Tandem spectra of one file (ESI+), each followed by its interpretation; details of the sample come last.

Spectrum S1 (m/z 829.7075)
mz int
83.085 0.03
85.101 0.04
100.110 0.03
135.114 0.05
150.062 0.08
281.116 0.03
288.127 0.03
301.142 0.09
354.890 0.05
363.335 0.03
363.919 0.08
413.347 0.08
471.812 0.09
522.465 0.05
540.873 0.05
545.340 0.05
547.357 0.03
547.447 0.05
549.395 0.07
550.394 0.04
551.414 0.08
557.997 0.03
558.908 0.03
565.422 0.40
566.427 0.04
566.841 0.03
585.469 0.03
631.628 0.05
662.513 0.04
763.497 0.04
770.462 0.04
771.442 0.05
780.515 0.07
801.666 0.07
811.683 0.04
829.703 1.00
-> Low-mass fragments fit 85.101 C6H13+, 83.085 C6H11+.

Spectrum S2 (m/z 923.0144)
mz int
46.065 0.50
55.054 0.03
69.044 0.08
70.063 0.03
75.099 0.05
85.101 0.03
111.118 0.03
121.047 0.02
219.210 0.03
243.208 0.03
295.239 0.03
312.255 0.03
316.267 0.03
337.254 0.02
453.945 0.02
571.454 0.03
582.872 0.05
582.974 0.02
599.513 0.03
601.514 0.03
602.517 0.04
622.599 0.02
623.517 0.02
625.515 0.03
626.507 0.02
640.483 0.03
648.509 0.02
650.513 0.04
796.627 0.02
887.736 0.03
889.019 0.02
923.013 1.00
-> Low-mass fragments fit 111.118 C8H15+, 85.101 C6H13+, 69.044 C3H5N2+, 55.054 C4H7+, 46.065 C2H8N+.

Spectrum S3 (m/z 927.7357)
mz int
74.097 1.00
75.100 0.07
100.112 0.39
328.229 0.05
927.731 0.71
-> Low-mass fragments fit 100.112 C6H14N+, 74.097 C4H12N+.

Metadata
Species: Homo sapiens
Instrument: 6545 Q-TOF LC/MS
Study: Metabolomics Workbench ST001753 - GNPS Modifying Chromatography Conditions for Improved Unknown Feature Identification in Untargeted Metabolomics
